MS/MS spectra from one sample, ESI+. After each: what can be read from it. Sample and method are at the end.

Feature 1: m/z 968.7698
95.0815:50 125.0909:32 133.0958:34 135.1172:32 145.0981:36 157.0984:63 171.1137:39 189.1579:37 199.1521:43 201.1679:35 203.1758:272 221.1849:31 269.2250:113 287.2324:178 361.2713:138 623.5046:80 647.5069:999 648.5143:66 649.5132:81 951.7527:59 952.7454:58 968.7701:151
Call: Ion formula probably C63H102NO6+. Likely class: Glycerolipids. This scan alone may not settle the call. Retention 565 s.
Peaks: 968.7701: C63H102NO6+ (precursor); 648.5143: C46H66NO+; 623.5046: C41H67O4+; 269.2250: C20H29+

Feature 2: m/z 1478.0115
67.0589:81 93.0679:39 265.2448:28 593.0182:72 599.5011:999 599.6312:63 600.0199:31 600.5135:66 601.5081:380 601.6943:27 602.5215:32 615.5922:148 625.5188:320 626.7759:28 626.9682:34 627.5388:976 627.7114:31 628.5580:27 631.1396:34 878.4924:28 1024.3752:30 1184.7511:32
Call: Ion formula probably C83H147O17P2+. Much of the strong signal is not assigned to this ion. Retention 571 s.

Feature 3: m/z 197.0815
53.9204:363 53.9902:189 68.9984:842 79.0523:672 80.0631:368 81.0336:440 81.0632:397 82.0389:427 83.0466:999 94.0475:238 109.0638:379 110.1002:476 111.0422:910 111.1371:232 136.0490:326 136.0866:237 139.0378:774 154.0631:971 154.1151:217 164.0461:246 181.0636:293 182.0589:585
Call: Ion formula probably C10H13O4+. Much of the strong signal is not assigned to this ion. Retention 571 s.

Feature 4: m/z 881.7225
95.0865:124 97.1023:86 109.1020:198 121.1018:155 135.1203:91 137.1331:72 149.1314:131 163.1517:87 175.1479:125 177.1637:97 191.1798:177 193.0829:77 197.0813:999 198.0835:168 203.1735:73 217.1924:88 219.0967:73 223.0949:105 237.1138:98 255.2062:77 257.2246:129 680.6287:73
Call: By mass alone: 137.1331 C10H17+, 121.1018 C9H13+, 109.1020 C8H13+, 95.0865 C7H11+. Retention 567 s.

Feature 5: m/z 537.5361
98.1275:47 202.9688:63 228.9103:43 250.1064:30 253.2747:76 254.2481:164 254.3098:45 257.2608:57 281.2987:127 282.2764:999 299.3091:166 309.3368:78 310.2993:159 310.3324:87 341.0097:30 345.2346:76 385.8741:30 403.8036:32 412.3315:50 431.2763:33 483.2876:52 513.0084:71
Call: Ion formula probably C34H69N2O2+. Retention 557 s.

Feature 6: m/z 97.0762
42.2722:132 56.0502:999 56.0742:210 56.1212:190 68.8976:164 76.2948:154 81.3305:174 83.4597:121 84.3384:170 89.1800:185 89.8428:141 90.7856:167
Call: The ion is C5H9N2+. Much of the strong signal is not assigned to this ion. Retention 576 s.

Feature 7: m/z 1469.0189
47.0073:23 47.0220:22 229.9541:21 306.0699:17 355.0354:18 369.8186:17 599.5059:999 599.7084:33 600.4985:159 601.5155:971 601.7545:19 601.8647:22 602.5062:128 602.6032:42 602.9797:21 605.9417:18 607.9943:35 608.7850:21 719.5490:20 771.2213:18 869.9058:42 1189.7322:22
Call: Ion formula probably C81H148NO17P2+. Much of the strong signal is not assigned to this ion. Retention 568 s.

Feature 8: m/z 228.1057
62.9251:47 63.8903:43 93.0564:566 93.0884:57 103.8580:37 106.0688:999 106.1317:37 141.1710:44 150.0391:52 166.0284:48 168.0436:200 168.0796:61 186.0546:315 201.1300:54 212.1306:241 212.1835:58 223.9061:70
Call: Ion formula probably C11H18NO2S+. This spectrum alone may not be enough to confirm it. Retention 554 s.
Peaks: 106.0688: C4H12NS+; 93.0564: C6H7N+•

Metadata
Organism or sample type: Canis lupus familiaris
Study design: Primary metabolites were profiled in dog gastrointestinal tract contents from four sites: duodenum, ileum, colon and rectum. Samples came from six dogs euthanized for unrelated reasons.
Run details: material: duodenum contents (pooled); method: LC-QTOF CSH column, positive mode, MS/MS
Project: Metabolomics Workbench ST000328 - GNPS - Primary metabolites at different points along dog gastrointestinal tract (CSH chromatography)
